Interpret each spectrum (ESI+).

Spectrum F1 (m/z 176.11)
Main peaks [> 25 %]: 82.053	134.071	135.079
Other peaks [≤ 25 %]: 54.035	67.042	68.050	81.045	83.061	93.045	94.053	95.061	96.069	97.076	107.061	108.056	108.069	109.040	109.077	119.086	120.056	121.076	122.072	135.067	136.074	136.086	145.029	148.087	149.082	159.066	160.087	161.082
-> Formula: undetermined. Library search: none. Retention 9.1 min.

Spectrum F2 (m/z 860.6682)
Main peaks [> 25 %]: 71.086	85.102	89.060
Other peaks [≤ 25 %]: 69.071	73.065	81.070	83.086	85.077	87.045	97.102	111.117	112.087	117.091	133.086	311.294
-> Small ions: 89.060 C4H9O2+, 87.045 C4H7O2+, 85.102 C6H13+, 83.086 C6H11+, 73.065 C4H9O+, 71.086 C5H11+, 69.071 C5H9+. Possible markers: 89.060 (polyethylene glycol unit). Formula: undetermined. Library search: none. Retention 9.1 min.

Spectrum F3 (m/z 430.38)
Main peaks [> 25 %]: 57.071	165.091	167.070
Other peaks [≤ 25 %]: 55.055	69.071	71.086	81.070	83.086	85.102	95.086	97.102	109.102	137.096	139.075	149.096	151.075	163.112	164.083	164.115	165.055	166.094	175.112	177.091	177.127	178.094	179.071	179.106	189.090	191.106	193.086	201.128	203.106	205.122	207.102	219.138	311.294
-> Small ions: 109.102 C8H13+, 95.086 C7H11+, 85.102 C6H13+, 83.086 C6H11+, 81.070 C6H9+, 71.086 C5H11+, 69.071 C5H9+, 57.071 C4H9+. Formula: undetermined. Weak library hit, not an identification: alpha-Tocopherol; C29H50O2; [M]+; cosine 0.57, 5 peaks. Retention 9.1 min.

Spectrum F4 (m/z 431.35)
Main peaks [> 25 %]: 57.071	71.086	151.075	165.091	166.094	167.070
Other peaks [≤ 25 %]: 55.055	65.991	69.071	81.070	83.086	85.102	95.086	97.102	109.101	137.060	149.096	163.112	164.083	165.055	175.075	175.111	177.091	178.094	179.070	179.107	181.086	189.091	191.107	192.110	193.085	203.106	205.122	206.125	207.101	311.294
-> Small ions: 109.101 C8H13+, 97.102 C7H13+, 95.086 C7H11+, 85.102 C6H13+, 83.086 C6H11+, 81.070 C6H9+, 71.086 C5H11+, 69.071 C5H9+, 57.071 C4H9+, 55.055 C4H7+. Formula: undetermined. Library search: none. Retention 9.1 min.

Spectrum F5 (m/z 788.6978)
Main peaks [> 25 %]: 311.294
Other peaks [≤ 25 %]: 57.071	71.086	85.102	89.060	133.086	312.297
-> Small ions: 89.060 C4H9O2+, 57.071 C4H9+. Formula: undetermined. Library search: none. Retention 9.2 min.

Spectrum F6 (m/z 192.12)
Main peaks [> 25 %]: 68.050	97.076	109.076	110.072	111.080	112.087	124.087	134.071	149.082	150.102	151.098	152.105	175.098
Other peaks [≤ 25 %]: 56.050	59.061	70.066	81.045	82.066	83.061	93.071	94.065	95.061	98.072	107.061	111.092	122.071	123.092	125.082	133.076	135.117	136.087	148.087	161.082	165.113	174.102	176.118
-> Small ions: 125.082 C5H9N4+, 123.092 C7H11N2+. Formula: undetermined. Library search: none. Retention 9.2 min.

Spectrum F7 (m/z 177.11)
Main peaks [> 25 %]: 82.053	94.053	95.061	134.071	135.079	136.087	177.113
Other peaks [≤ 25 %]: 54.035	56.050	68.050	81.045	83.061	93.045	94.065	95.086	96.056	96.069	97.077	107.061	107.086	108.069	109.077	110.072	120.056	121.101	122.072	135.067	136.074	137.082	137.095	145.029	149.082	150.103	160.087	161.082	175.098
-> Small ions: 109.077 C6H9N2+, 97.077 C5H9N2+, 95.061 C5H7N2+, 94.065 C6H8N+, 83.061 C4H7N2+, 81.045 C4H5N2+, 68.050 C4H6N+, 54.035 C3H4N+. Formula: undetermined. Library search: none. Retention 9.2 min.

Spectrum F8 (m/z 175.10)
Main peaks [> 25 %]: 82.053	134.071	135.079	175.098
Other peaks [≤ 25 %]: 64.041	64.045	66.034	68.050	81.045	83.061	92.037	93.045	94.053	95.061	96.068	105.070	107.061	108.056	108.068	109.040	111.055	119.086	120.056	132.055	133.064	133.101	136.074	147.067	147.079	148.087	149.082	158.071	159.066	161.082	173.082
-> Small ions: 119.086 C9H11+, 107.061 C6H7N2+, 95.061 C5H7N2+, 93.045 C5H5N2+, 83.061 C4H7N2+, 68.050 C4H6N+. Formula: undetermined. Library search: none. Retention 9.2 min.

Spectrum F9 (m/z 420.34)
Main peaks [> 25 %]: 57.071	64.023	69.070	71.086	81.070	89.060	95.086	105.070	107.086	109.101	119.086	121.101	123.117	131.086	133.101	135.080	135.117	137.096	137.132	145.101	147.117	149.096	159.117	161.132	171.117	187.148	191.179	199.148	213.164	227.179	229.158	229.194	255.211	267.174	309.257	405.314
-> Small ions: 171.117 C13H15+, 161.132 C12H17+, 159.117 C12H15+, 145.101 C11H13+, 137.132 C10H17+, 131.086 C10H11+, 119.086 C9H11+, 109.101 C8H13+, 107.086 C8H11+, 105.070 C8H9+, 95.086 C7H11+, 89.060 C4H9O2+, 81.070 C6H9+, 71.086 C5H11+, 69.070 C5H9+, 57.071 C4H9+. Possible markers: 89.060 (polyethylene glycol unit). Formula: undetermined. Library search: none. Retention 9.2 min.

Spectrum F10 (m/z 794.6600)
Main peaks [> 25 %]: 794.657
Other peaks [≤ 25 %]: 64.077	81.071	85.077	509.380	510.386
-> Small ions: 85.077 C4H9N2+, 81.071 C6H9+. Formula: undetermined. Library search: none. Retention 9.2 min.

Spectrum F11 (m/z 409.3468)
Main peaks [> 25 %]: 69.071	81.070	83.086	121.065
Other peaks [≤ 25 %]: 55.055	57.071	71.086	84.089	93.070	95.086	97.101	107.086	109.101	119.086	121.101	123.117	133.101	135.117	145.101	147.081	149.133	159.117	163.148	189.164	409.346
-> Small ions: 163.148 C12H19+, 109.101 C8H13+, 97.101 C7H13+, 95.086 C7H11+, 83.086 C6H11+, 81.070 C6H9+, 71.086 C5H11+, 69.071 C5H9+, 57.071 C4H9+, 55.055 C4H7+. Formula: undetermined. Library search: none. Retention 9.2 min.

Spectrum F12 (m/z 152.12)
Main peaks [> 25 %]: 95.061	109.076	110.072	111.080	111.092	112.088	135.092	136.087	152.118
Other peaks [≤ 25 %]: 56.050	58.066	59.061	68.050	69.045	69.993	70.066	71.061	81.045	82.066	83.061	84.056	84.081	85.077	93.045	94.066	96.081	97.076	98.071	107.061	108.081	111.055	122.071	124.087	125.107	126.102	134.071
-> Small ions: 136.087 C7H10N3+, 135.092 C8H11N2+, 122.071 C6H8N3+, 111.092 C6H11N2+, 109.076 C6H9N2+, 108.081 C7H10N+, 107.061 C6H7N2+, 97.076 C5H9N2+, 95.061 C5H7N2+, 94.066 C6H8N+, 93.045 C5H5N2+, 85.077 C4H9N2+, 83.061 C4H7N2+, 82.066 C5H8N+, 81.045 C4H5N2+, 71.061 C3H7N2+, 70.066 C4H8N+, 69.045 C3H5N2+, 68.050 C4H6N+, 59.061 C2H7N2+, 58.066 C3H8N+, 56.050 C3H6N+. Possible markers: 70.066 (proline immonium). Formula: undetermined. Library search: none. Retention 9.3 min.

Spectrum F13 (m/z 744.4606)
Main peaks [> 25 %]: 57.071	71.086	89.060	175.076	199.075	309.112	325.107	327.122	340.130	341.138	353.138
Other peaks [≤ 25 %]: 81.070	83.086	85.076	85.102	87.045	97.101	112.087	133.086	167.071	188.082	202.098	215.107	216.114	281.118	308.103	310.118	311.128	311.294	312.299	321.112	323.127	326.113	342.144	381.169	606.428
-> Small ions: 112.087 C5H10N3+, 97.101 C7H13+, 89.060 C4H9O2+, 87.045 C4H7O2+, 85.102 C6H13+, 85.076 C4H9N2+, 83.086 C6H11+, 81.070 C6H9+, 71.086 C5H11+, 57.071 C4H9+. Possible markers: 89.060 (polyethylene glycol unit). Formula: undetermined. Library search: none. Retention 9.3 min.

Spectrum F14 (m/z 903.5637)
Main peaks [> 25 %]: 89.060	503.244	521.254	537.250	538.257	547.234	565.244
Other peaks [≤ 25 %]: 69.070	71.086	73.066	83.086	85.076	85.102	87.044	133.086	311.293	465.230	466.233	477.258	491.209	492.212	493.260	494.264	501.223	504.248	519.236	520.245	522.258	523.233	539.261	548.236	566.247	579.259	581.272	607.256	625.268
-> Small ions: 89.060 C4H9O2+, 87.044 C4H7O2+, 85.102 C6H13+, 85.076 C4H9N2+, 83.086 C6H11+, 73.066 C4H9O+, 71.086 C5H11+, 69.070 C5H9+. Possible markers: 89.060 (polyethylene glycol unit). Formula: undetermined. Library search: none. Retention 9.3 min.

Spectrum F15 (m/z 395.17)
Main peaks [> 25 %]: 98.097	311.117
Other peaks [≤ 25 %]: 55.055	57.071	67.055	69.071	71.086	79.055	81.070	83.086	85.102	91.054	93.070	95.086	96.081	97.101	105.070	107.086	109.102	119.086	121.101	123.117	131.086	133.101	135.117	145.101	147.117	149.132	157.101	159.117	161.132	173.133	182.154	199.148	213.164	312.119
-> Small ions: 173.133 C13H17+, 161.132 C12H17+, 159.117 C12H15+, 145.101 C11H13+, 119.086 C9H11+, 109.102 C8H13+, 107.086 C8H11+, 105.070 C8H9+, 98.097 C6H12N+, 95.086 C7H11+, 83.086 C6H11+, 81.070 C6H9+, 71.086 C5H11+, 69.071 C5H9+, 57.071 C4H9+. Formula: undetermined. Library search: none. Retention 9.3 min.

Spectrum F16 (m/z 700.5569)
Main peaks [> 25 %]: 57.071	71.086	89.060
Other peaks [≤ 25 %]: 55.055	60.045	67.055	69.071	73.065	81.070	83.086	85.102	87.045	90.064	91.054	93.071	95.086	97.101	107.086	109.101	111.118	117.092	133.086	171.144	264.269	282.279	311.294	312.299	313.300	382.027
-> Small ions: 89.060 C4H9O2+, 87.045 C4H7O2+, 85.102 C6H13+, 83.086 C6H11+, 73.065 C4H9O+, 71.086 C5H11+, 69.071 C5H9+, 60.045 C2H6NO+, 57.071 C4H9+. Possible markers: 89.060 (polyethylene glycol unit). Formula: undetermined. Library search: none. Retention 9.3 min.

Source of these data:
Source: Euphorbiaceae
Acquired on: Q-Exactive Plus
Preparation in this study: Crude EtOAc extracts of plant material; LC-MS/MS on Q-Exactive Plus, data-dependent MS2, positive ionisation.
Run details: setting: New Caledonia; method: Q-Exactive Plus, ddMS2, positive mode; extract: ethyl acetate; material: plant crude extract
Study: New Caledonian Euphorbiaceae part2
